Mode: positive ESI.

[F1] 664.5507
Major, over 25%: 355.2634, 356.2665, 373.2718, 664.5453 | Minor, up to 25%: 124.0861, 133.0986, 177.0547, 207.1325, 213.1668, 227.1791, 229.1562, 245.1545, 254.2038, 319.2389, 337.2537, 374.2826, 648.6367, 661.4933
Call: Ion C40H74NO6+, likely [M+NH4]+ of C40H70O6; structure open. Likely class: Steroids and steroid derivatives. Observed at 726 s.
Ranked candidates for C40H70O6 [M+NH4]+: CCCCCCCCCCCCCCCC(=O)OC1CCC2(C)C(C1)CC(O)C1C2CC(O)C2(C)C(C(C)CCC(=O)O)CCC12, p=0.47 | none of these, p=0.53

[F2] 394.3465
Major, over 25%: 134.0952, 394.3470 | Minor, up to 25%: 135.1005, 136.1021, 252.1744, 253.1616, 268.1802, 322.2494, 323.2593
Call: The ion is C28H44N+. This scan alone may not settle the call. Observed at 727 s.

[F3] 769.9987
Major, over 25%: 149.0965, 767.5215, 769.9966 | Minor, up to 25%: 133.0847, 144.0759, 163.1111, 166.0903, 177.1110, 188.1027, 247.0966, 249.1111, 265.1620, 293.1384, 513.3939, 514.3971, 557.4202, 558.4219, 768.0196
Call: Low-mass fragments fit 149.0965 C10H13O+, 144.0759 C5H10N3O2+. Observed at 728 s.

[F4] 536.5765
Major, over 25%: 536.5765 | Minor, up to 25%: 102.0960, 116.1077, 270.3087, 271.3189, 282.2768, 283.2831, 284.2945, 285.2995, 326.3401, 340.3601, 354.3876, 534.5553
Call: [M+H]+ of C36H73NO; a weak lead is N-octadecyloctadecanamide, CCCCCCCCCCCCCCCCCCNC(=O)CCCCCCCCCCCCCCCCC or something close to it. This scan alone may not settle the call. Observed at 730 s.
Ranked candidates for C36H73NO [M+H]+: N-octadecyloctadecanamide, CCCCCCCCCCCCCCCCCCNC(=O)CCCCCCCCCCCCCCCCC, p=0.52 | none of these, p=0.48

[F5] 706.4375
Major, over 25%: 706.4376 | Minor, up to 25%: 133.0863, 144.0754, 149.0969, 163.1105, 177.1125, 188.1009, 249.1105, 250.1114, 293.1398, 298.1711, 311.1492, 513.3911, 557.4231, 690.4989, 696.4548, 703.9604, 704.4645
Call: Low-mass fragments fit 149.0969 C10H13O+, 133.0863 C6H13O3+. Observed at 732 s.

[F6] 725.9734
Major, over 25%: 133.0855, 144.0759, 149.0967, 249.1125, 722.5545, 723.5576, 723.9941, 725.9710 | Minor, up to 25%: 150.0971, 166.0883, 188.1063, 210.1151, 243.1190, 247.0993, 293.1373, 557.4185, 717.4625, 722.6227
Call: Low-mass fragments fit 149.0967 C10H13O+, 144.0759 C5H10N3O2+. Observed at 733 s.

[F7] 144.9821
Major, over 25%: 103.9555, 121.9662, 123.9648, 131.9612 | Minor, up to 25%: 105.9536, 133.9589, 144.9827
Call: Likely inorganic or metal-containing ion. Observed at 734 s.

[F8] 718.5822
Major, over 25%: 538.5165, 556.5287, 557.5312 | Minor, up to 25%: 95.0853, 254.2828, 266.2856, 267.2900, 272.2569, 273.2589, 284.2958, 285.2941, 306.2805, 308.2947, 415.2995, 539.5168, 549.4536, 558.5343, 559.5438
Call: Neutral losses: C6H10O5 to 556.5287, C6H12O6 to 538.5165. Tentatively the lipid HexCer 34:0;O3 (C40H79NO9, [M+H]+). Observed at 734 s.

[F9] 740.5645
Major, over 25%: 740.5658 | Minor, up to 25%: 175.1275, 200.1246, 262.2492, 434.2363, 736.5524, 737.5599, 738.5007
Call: Ion formula probably C42H78NO9+. This scan alone may not settle the call. Observed at 736 s.

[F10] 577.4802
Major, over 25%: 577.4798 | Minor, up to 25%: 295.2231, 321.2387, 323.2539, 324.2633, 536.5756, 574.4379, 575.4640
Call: Ion formula probably C34H66NaO5+. Observed at 739 s.

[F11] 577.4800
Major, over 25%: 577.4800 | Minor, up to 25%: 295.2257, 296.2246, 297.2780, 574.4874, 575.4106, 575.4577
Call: Ion formula probably C34H66NaO5+. This scan alone may not settle the call. Observed at 741 s.

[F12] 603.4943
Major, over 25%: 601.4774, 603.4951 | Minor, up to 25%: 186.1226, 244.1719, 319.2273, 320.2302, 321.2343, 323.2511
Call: The ion is C36H68NaO5+. This scan alone may not settle the call. Observed at 751 s.

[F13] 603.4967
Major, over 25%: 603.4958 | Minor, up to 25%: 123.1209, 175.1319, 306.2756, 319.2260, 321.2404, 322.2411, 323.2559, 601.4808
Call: Main product ions: 319.2260 C20H31O3+, 175.1319 C9H19O3+. Ion C36H68NaO5+, likely [M+Na]+ of C36H68O5; structure open. Observed at 752 s.

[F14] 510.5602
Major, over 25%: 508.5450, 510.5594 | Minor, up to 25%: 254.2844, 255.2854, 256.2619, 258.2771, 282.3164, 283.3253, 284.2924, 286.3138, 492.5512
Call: Main product ions: 492.5512 C34H70N+, 282.3164 C19H40N+. The ion is C34H72NO+. Observed at 752 s.

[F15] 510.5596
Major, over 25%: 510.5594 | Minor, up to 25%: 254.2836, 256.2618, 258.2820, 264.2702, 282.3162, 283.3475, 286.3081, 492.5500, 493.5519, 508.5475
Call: Neutral losses: H2O to 492.5500. The ion is C34H72NO+. This scan alone may not settle the call. Observed at 758 s.

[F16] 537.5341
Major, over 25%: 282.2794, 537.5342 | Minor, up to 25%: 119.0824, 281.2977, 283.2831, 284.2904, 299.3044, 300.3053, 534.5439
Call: Formula candidates: C34H69N2O2+ (score 0.26, explains 42%). Observed at 759 s.

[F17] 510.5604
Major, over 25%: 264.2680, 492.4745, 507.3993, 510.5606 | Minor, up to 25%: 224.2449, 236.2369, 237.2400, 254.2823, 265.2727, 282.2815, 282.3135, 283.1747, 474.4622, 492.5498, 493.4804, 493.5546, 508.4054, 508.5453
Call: Neutral losses: H2O to 492.5498. The ion is C34H72NO+. This scan alone may not settle the call. Observed at 760 s.

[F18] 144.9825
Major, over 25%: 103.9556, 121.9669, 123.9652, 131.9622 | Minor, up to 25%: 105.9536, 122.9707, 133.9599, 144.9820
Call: Likely inorganic or metal-containing ion. Observed at 766 s.

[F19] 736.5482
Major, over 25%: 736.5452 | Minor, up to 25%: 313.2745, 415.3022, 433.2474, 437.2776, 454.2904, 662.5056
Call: Ion formula probably C44H75NNaO6+. This scan alone may not settle the call. Observed at 778 s.
Ranked candidates for C44H75NO6 [M+Na]+: CCCCCCCCC=CCCCCCCCC(=O)OC1CCC2(C)C(CCC3C2CC(O)C2(C)C(C(C)CCC(=O)NCC(=O)O)CCC32)C1 (in silico), p=0.13 | none of these, p=0.87

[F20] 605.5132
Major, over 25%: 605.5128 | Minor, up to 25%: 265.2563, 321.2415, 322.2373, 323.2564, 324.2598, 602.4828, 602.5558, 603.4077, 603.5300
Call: The ion is C36H70NaO5+. This ion alone may not settle the call. Observed at 783 s.

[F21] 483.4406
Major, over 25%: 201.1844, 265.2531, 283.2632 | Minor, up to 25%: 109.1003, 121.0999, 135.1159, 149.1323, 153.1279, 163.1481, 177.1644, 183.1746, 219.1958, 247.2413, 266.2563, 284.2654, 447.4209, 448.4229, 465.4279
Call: Peaks explained: 283.2632 C18H35O2+, 265.2531 C18H33O+, 201.1844 C12H25O2+. [M+H]+ of C30H58O4; a weak lead is 12-dodecanoyloxyoctadecanoic acid, CCCCCCCCCCCC(=O)OC(CCCCCC)CCCCCCCCCCC(=O)O or something close to it. Likely class: Fatty Acyls. Observed at 789 s.
Ranked candidates for C30H58O4 [M+H]+: FAHFA 30:0, CCCCCCCCCCCC(=O)OC(CCCCCCCCC)CCCCCCCC(=O)O, p=0.10 | 12-dodecanoyloxyoctadecanoic acid, CCCCCCCCCCCC(=O)OC(CCCCCC)CCCCCCCCCCC(=O)O, p=0.10 | 10-dodecanoyloxyoctadecanoic acid, CCCCCCCCCCCC(=O)OC(CCCCCCCC)CCCCCCCCC(=O)O, p=0.04 | none of these, p=0.76

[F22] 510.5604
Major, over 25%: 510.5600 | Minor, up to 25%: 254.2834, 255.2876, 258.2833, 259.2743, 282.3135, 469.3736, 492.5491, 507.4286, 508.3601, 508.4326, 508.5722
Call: Neutral losses: H2O to 492.5491. Ion formula probably C34H72NO+. Observed at 791 s.

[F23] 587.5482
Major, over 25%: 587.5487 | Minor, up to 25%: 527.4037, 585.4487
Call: The ion is C36H72N2NaO2+. This ion alone may not settle the call. Observed at 792 s.

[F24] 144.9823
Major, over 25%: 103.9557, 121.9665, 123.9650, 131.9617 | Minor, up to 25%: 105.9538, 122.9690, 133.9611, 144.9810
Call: Likely inorganic or metal-containing ion. Observed at 797 s.

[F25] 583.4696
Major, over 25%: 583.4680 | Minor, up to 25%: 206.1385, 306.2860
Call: Ion formula probably C36H64NaO4+. This scan alone may not settle the call. Observed at 815 s.

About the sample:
Source: Homo sapiens
Mass spectrometer: maXis
Study design: Fecal samples from people with cystic fibrosis were profiled by LC-MS for GNPS analysis.
This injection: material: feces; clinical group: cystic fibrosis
Dataset: CF Fecal study
Tags: cystic fibrosis, fecal
